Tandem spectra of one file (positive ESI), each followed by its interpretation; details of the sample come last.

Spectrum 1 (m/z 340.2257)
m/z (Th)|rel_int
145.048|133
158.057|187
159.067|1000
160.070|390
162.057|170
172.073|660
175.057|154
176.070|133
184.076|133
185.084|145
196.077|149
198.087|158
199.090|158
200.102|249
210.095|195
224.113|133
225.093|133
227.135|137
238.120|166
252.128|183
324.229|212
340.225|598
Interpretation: Tentative composition C22H30NO2+. Much of the strong signal is not assigned to this ion. Elutes at 306 s.

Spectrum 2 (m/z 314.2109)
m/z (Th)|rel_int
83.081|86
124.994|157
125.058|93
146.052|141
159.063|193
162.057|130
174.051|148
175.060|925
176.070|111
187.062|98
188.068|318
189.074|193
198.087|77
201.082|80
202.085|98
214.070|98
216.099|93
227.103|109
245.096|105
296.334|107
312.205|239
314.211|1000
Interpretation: Tentative composition C20H28NO2+. Much of the strong signal is not assigned to this ion. Elutes at 307 s.

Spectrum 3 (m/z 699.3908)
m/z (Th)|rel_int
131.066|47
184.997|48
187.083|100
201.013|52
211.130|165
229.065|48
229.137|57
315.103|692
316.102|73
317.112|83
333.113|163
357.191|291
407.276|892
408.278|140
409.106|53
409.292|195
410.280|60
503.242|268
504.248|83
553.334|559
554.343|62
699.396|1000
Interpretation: Likely formula C34H60O13 ([M+Na]+, ion C34H60NaO13+). Class: Fatty Acyls. Elutes at 312 s.
Chance of each structure for C34H60O13 [M+Na]+: CCCCCCCC=CC(CC(=O)O)OC(=O)CC(CCCCCCC)OC1OC(C)C(O)C(O)C1OC1OC(C)C(O)C(O)C1O (in silico) (0.12); none of these (0.88)
Assigned peaks: 211.130 C10H20NaO3+; 229.065 C17H9O+; 503.242 C22H40NaO11+; 553.334 C28H50NaO9+; 699.396 precursor

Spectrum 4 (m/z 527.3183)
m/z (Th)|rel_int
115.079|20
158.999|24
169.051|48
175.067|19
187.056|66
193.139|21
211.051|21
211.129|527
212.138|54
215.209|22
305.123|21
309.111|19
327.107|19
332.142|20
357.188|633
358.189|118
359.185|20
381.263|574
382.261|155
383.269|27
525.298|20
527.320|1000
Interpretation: Likely Rha-C10-C10, CCCCCCCC(CC(=O)O)OC(=O)CC(CCCCCCC)OC1OC(C)C(O)C(O)C1O or a close isomer (C26H48O9, [M+Na]+). Class: Fatty Acyls. Elutes at 313 s.
Chance of each structure for C26H48O9 [M+Na]+: Rha-C10-C10, CCCCCCCC(CC(=O)O)OC(=O)CC(CCCCCCC)OC1OC(C)C(O)C(O)C1O (0.80); none of these (0.20)
Assigned peaks: 169.051 C8H9O4+; 211.129 C10H20NaO3+; 527.320 precursor

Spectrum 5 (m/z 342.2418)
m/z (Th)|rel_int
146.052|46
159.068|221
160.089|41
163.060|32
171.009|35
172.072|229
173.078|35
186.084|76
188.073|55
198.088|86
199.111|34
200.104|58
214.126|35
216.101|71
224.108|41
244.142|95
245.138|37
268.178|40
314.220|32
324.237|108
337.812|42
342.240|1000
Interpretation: Ion formula C22H32NO2+; adduct and structure open. Elutes at 314 s.

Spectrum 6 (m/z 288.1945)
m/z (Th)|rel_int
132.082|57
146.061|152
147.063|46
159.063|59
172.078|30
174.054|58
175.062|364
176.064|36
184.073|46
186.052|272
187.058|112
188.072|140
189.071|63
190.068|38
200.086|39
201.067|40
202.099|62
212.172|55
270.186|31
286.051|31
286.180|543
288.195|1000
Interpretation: Ion formula C18H26NO2+; adduct and structure open. Elutes at 314 s.

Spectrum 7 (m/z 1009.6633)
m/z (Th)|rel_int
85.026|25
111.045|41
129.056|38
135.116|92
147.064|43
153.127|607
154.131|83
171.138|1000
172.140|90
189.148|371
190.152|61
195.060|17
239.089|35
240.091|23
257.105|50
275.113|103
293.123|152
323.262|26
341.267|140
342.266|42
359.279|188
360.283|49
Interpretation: Tentative composition C52H97O18+. Elutes at 318 s.
Chance of each structure for C26H48O9 [2M+H]+: Rha-C10-C10, CCCCCCCC(CC(=O)O)OC(=O)CC(CCCCCCC)OC1OC(C)C(O)C(O)C1O (0.30); none of these (0.70)
Assigned peaks: 111.045 C6H7O2+; 135.116 C10H15+; 147.064 C6H11O4+; 153.127 C10H17O+; 171.138 C10H19O2+; 189.148 C10H21O3+; 257.105 C12H17O6+; 275.113 C12H19O7+; 293.123 C12H21O8+; 341.267 C20H37O4+; 359.279 C20H39O5+

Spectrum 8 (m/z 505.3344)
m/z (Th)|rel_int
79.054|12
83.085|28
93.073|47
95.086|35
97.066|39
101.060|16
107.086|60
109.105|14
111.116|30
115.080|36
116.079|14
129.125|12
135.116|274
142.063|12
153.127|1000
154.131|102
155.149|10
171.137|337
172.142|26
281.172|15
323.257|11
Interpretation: Likely Rha-C10-C10, CCCCCCCC(CC(=O)O)OC(=O)CC(CCCCCCC)OC1OC(C)C(O)C(O)C1O or a close isomer (C26H48O9, [M+H]+). Class: Fatty Acyls. Elutes at 318 s.
Chance of each structure for C26H48O9 [M+H]+: Rha-C10-C10, CCCCCCCC(CC(=O)O)OC(=O)CC(CCCCCCC)OC1OC(C)C(O)C(O)C1O (0.78); none of these (0.22)
Assigned peaks: 107.086 C8H11+; 135.116 C10H15+; 153.127 C10H17O+; 171.137 C10H19O2+

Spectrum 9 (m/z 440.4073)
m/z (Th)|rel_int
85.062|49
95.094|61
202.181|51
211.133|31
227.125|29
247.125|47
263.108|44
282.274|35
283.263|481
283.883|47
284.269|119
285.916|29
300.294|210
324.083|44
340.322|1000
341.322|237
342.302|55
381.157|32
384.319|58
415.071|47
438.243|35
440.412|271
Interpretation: Likely formula C27H53NO3 ([M+H]+, ion C27H54NO3+). A better scan would help confirm this. Elutes at 320 s.
Chance of each structure for C27H53NO3 [M+H]+: CCCCCCCCCCCCCCCC(=O)OCCN1C(C)(C)CC(O)CC1(C)C (in silico) (0.15); none of these (0.85)
Assigned peaks: 202.181 C11H24NO2+; 283.263 C18H35O2+; 340.322 C21H42NO2+; 341.322 C25H41+ (C2H13NO3 lost); 342.302 C20H40NO3+ (C7H14 lost); 440.412 precursor

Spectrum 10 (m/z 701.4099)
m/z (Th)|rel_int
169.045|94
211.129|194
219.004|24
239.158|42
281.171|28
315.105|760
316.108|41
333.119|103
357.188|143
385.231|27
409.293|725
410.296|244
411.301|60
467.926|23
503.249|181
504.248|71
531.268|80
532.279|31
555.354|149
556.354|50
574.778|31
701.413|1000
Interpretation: Tentatively CCCCCCCCCC(CC(=O)O)OC(=O)CC(CCCCCCC)OC1OC(C)C(O)C(O)C1OC1OC(C)C(O)C(O)C1O or a related isomer (C34H62O13, [M+Na]+). Class: Fatty Acyls. Elutes at 324 s.
Chance of each structure for C34H62O13 [M+Na]+: CCCCCCCCCC(CC(=O)O)OC(=O)CC(CCCCCCC)OC1OC(C)C(O)C(O)C1OC1OC(C)C(O)C(O)C1O (0.38); none of these (0.62)
Assigned peaks: 169.045 C6H10NaO4+; 211.129 C10H20NaO3+; 701.413 precursor

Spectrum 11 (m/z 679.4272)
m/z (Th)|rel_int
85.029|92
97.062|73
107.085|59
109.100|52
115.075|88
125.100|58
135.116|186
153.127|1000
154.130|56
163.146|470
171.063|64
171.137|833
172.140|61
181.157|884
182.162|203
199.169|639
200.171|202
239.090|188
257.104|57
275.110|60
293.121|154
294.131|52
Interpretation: Tentatively CCCCCCCCCC(CC(=O)OC(CCCCCCC)CC(=O)O)OC1OC(C)C(O)C(O)C1OC1OC(C)C(O)C(O)C1O or a related isomer (C34H62O13, [M+H]+). Class: Fatty Acyls. Elutes at 324 s.
Chance of each structure for C34H62O13 [M+H]+: CCCCCCCCCC(CC(=O)OC(CCCCCCC)CC(=O)O)OC1OC(C)C(O)C(O)C1OC1OC(C)C(O)C(O)C1O (0.18); CCCCCCCCCC(CC(=O)O)OC(=O)CC(CCCCCCC)OC1OC(C)C(O)C(O)C1OC1OC(C)C(O)C(O)C1O (0.14); none of these (0.68)
Assigned peaks: 85.029 C4H5O2+; 107.085 C8H11+; 109.100 C8H13+; 115.075 C6H11O2+; 135.116 C10H15+; 153.127 C10H17O+; 163.146 C12H19+; 171.063 C8H11O4+; 171.137 C10H19O2+; 181.157 C12H21O+; 199.169 C12H23O2+; 239.090 C12H15O5+; 257.104 C12H17O6+; 293.121 C12H21O8+

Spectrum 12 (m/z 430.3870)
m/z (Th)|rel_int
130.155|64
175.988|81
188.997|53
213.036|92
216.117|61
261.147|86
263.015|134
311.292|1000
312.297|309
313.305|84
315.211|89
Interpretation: Tentatively bis(2-hydroxyethyl)-methyl-(2-octadecanoyloxyethyl)azanium, CCCCCCCCCCCCCCCCCC(=O)OCC[N+](C)(CCO)CCO or a related isomer (C25H52NO4, [M]+). Elutes at 325 s.
Chance of each structure: bis(2-hydroxyethyl)-methyl-(2-octadecanoyloxyethyl)azanium, CCCCCCCCCCCCCCCCCC(=O)OCC[N+](C)(CCO)CCO as [M]+ (0.59); 2-(2-prop-2-enoxyethoxy)ethyl octadecanoate, C=CCOCCOCCOC(=O)CCCCCCCCCCCCCCCCC as [M+NH4]+ (0.04); 2-[2-[2-(methylamino)ethoxy]ethoxy]ethyl octadecanoate, CCCCCCCCCCCCCCCCCC(=O)OCCOCCOCCNC as [M+H]+ (0.03); none of these (0.34)
Assigned peaks: 311.292 C20H39O2+

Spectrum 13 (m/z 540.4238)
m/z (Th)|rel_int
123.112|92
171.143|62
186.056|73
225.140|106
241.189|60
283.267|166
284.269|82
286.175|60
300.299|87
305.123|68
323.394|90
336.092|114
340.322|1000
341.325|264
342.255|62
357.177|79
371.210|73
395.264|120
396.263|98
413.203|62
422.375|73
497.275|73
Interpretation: Likely formula C31H57NO6 ([M+H]+, ion C31H58NO6+). Class: Fatty Acyls. A better scan would help confirm this. Elutes at 327 s.
Chance of each structure for C31H57NO6 [M+H]+: CCCCCCCCCCCCCCCC(=O)OCCN1C(C)(C)CC(OC(=O)CCC(=O)O)CC1(C)C (in silico) (0.18); none of these (0.82)
Assigned peaks: 186.056 C11H8NO2+; 340.322 C21H42NO2+

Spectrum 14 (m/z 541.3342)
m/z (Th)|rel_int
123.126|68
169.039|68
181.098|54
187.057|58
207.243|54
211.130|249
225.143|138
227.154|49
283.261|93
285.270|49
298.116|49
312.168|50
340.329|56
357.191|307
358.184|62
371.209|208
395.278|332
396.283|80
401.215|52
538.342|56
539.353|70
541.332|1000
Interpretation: Tentative composition C27H50NaO9+. Elutes at 330 s.
Chance of each structure for C27H50O9 [M+Na]+: CCCCCCCC(COC1OC(C)C(O)C(O)C1O)CC(=O)OC(CCCCCCC)CC(=O)O (0.10); none of these (0.90)
Assigned peaks: 187.057 C6H12NaO5+; 211.130 C10H20NaO3+; 283.261 C18H35O2+; 371.209 C19H31O7+; 541.332 precursor

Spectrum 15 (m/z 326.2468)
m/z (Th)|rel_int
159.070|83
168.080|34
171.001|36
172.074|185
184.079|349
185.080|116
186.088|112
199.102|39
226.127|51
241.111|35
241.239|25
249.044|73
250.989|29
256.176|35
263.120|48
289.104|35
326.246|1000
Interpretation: Tentative composition C22H32NO+. A better scan would help confirm this. Elutes at 337 s.

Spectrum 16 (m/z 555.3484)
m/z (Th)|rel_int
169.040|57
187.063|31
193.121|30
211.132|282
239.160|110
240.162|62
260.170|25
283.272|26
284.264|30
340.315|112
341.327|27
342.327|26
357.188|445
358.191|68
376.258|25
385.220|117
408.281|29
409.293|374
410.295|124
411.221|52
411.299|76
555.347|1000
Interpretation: Tentatively CCCCCCCCCC(CC(=O)O)OC(=O)CC(CCCCCCC)OC1OC(C)C(O)C(O)C1O or a related isomer (C28H52O9, [M+Na]+). Class: Fatty Acyls. Elutes at 344 s.
Chance of each structure for C28H52O9 [M+Na]+: CCCCCCCCCC(CC(=O)O)OC(=O)CC(CCCCCCC)OC1OC(C)C(O)C(O)C1O (0.40); CCCCCCCCCC(CC(=O)OC(CCCCCCC)CC(=O)O)OC1OC(C)C(O)C(O)C1O (0.15); none of these (0.45)
Assigned peaks: 239.160 C12H24NaO3+; 409.293 C22H42NaO5+; 555.347 precursor

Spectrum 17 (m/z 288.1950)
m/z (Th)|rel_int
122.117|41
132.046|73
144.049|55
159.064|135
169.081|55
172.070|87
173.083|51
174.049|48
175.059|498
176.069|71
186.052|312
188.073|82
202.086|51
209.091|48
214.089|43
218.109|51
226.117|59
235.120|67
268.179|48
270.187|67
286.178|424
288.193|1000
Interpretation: Ion formula C18H26NO2+; adduct and structure open. A better scan would help confirm this. Elutes at 345 s.

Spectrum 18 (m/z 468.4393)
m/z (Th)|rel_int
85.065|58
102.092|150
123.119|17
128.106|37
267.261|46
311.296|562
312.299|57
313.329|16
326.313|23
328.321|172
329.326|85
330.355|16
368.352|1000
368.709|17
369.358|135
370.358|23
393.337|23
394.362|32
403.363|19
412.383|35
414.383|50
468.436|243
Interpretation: Likely CCCCCCCCCCCCCCCCCC(=O)OCCN1C(C)(C)CC(O)CC1(C)C or a close isomer (C29H57NO3, [M+H]+). Class: Fatty Acyls. Elutes at 349 s.
Chance of each structure for C29H57NO3 [M+H]+: CCCCCCCCCCCCCCCCCC(=O)OCCN1C(C)(C)CC(O)CC1(C)C (0.74); none of these (0.26)
Assigned peaks: 85.065 C5H9O+; 102.092 C5H12NO+; 311.296 C20H39O2+; 328.321 C20H42NO2+; 368.352 C23H46NO2+; 468.436 precursor

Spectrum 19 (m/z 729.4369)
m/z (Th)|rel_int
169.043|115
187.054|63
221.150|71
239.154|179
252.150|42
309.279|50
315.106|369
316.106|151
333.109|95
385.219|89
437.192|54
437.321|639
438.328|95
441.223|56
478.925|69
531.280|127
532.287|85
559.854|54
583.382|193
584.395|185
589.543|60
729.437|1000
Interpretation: Likely formula C36H66O13 ([M+Na]+, ion C36H66NaO13+). Elutes at 355 s.
Chance of each structure for C36H66O13 [M+Na]+: CCCCCCCCCC(CC(=O)O)OC(=O)CC(CCCCCCCCC)OC1OC(C)C(O)C(O)C1OC1OC(C)C(O)C(O)C1O (0.48); none of these (0.52)
Assigned peaks: 221.150 C12H22NaO2+; 583.382 C30H56NaO9+; 729.437 precursor

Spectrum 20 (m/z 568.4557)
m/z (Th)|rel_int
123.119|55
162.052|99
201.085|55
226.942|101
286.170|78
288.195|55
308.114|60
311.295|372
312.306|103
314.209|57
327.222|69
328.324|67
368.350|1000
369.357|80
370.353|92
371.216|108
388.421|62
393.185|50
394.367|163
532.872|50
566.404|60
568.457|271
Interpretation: Likely formula C33H61NO6 ([M+H]+, ion C33H62NO6+). A better scan would help confirm this. Elutes at 355 s.
Chance of each structure for C33H61NO6 [M+H]+: CCCCCCCCCCCCCCCCCC(=O)OCCN1C(C)(C)CC(OC(=O)CCC(=O)O)CC1(C)C (in silico) (0.15); none of these (0.85)
Assigned peaks: 288.195 C18H26NO2+; 311.295 C20H39O2+; 328.324 C20H42NO2+; 368.350 C23H46NO2+; 394.367 C25H48NO2+; 568.457 precursor

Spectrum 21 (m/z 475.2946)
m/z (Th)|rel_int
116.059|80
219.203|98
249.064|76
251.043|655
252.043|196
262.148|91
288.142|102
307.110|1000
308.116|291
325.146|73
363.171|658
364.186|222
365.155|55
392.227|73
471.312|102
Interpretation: Likely formula C28H43O4P ([M+H]+, ion C28H44O4P+). Elutes at 368 s.
Chance of each structure for C28H43O4P [M+H]+: bis(2,4-ditert-butylphenyl) hydrogen phosphate, CC(C)(C)c1ccc(OP(=O)(O)Oc2ccc(C(C)(C)C)cc2C(C)(C)C)c(C(C)(C)C)c1 (0.30); bis(2,6-ditert-butylphenyl) hydrogen phosphate, CC(C)(C)c1cccc(C(C)(C)C)c1OP(=O)(O)Oc1c(C(C)(C)C)cccc1C(C)(C)C (0.07); CC(C)(C)CC(C)(C)c1ccc(OP(=O)(O)Oc2ccc(C(C)(C)CC(C)(C)C)cc2)cc1 (0.04); bis(3,5-ditert-butylphenyl) hydrogen phosphate, CC(C)(C)c1cc(OP(=O)(O)Oc2cc(C(C)(C)C)cc(C(C)(C)C)c2)cc(C(C)(C)C)c1 (0.03); none of these (0.56)
Assigned peaks: 307.110 C16H20O4P+; 363.171 C20H28O4P+

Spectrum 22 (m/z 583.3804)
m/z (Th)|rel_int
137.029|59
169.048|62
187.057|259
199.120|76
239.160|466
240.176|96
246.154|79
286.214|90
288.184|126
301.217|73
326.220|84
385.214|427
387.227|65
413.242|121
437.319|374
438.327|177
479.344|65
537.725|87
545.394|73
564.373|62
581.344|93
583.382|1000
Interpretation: Likely formula C30H56O9 ([M+Na]+, ion C30H56NaO9+). Class: Fatty Acyls. A better scan would help confirm this. Elutes at 382 s.
Chance of each structure for C30H56O9 [M+Na]+: CCCCCCCCCC(CC(=O)O)OC(=O)CC(CCCCCCCCC)OC1OC(C)C(O)C(O)C1O (0.45); none of these (0.55)
Assigned peaks: 187.057 C6H12NaO5+; 239.160 C12H24NaO3+; 437.319 C24H46NaO5+; 583.382 precursor

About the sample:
Species: Pseudomonas aeruginosa
MS platform: microTOF LC
Study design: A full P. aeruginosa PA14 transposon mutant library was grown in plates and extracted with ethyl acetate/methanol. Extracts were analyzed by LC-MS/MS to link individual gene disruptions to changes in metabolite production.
Extract: ethyl acetate/methanol
Genotype: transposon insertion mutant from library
Strain: PA14
Title: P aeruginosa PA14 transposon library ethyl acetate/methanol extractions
